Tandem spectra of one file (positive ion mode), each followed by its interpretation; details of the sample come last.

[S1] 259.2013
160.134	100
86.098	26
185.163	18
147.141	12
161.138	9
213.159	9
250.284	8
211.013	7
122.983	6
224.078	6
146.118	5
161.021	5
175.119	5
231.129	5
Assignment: Formula candidates: C13H27N2O3+ (score 0.11, explains 29%). Low-mass fragments fit 160.134 C8H18NO2+, 146.118 C7H16NO2+. tR 3.3 min.

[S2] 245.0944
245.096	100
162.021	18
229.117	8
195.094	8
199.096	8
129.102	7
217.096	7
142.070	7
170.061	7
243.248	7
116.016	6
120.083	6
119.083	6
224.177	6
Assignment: Best ion formula, uncertain: C10H17N2O3S+. A better scan would help confirm this. tR 3.3 min.

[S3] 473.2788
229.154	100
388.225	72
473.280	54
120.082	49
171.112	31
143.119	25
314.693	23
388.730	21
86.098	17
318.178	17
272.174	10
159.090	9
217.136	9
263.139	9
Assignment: Low-mass fragments fit 143.119 C7H15N2O+. tR 3.3 min.

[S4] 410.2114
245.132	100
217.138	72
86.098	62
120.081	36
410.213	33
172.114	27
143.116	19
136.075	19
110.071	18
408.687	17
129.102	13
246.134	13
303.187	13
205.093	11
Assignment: Best ion formula, uncertain: C20H32N3O4S+. A better scan would help confirm this. tR 3.3 min.
Peak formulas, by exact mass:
  110.071: C5H8N3+
  120.081: C8H10N+
  129.102: C6H13N2O+
  136.075: C8H10NO+
  217.138: C10H21N2OS+
  410.213: C20H32N3O4S+ (precursor)
Ranked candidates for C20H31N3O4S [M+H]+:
  Met-Leu-Phe acetate salt, CSCCC(N)C(=O)NC(CC(C)C)C(=O)NC(Cc1ccccc1)C(=O)O 0.14
  Leu-Met-Phe, CSCCC(NC(=O)C(N)CC(C)C)C(=O)NC(Cc1ccccc1)C(=O)O 0.10
  Met-Ile-Phe, CCC(C)C(NC(=O)C(N)CCSC)C(=O)NC(Cc1ccccc1)C(=O)O 0.06
  Ile-Met-Phe, CCC(C)C(N)C(=O)NC(CCSC)C(=O)NC(Cc1ccccc1)C(=O)O 0.05
  something else 0.65

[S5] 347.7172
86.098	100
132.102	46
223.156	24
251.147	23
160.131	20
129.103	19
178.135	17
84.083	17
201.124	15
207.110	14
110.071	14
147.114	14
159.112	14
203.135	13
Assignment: Low-mass fragments fit 132.102 C6H14NO2+, 110.071 C5H8N3+. tR 3.4 min.

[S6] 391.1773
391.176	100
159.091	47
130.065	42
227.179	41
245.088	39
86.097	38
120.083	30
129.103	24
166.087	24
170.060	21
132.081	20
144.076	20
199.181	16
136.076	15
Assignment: Best ion formula, uncertain: C22H23N4O3+. tR 3.4 min.

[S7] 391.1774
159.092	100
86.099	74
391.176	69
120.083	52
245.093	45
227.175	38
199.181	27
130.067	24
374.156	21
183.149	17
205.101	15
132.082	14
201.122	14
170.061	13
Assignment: [M+H]+ of C22H22N4O3; a weak lead is H-trp-trp-oh, NC(Cc1c[nH]c2ccccc12)C(=O)NC(Cc1c[nH]c2ccccc12)C(=O)O or something close to it. tR 3.4 min.

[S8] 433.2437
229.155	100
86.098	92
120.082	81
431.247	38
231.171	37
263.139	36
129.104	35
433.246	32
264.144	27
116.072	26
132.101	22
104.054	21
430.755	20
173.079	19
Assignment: Best ion formula, uncertain: C22H33N4O5+. tR 3.4 min.

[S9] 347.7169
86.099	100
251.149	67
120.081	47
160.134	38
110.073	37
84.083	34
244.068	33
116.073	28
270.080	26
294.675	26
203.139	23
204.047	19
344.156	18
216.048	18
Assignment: Low-mass fragments fit 120.081 C8H10N+. Often a marker: 120.081 (phenylalanine immonium); isomers are possible. tR 3.4 min.

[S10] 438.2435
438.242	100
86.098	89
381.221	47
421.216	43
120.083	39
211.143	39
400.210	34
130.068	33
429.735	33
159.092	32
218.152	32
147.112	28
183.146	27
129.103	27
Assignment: Low-mass fragments fit 159.092 C10H11N2+, 129.103 C6H13N2O+. Often a marker: 159.092 (tryptophan immonium); isomers are possible. tR 3.5 min.

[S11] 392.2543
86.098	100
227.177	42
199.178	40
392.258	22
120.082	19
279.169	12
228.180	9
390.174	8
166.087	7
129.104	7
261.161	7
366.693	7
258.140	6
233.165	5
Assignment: Ion formula C21H34N3O4+; adduct and structure open. A better scan would help confirm this. Some main peaks are unassigned, so the spectrum may be mixed. tR 3.5 min.

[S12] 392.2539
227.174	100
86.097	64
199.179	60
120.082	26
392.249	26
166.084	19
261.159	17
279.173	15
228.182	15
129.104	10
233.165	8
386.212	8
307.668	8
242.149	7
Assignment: Ion formula C21H34N3O4+; adduct and structure open. A better scan would help confirm this. tR 3.6 min.

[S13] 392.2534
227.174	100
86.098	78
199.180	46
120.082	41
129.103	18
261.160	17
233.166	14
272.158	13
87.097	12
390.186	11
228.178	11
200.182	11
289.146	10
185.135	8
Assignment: Best ion formula, uncertain: C21H34N3O4+. tR 3.6 min.

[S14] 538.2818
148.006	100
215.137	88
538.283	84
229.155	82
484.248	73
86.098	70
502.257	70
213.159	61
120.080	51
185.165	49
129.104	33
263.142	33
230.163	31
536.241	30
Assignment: Ion formula C26H45NNaO7S+; adduct and structure open. A better scan would help confirm this. tR 3.7 min.

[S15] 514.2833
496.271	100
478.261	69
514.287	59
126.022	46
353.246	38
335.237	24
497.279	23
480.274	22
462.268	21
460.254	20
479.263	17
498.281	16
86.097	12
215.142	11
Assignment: Losses from the precursor: 3 H2O to 460.254. tR 3.8 min.

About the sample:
Source: Mus musculus
Instrument: maXis
This injection: health: SI, NASH, obese; extract: ethanol-water (9:1); antibiotics: none; time: 11 months; treatment: high-fat diet; material: feces; strain: C57Bl/6; method: reverse phase C18, ESI positive, maXis Impact HD
Project: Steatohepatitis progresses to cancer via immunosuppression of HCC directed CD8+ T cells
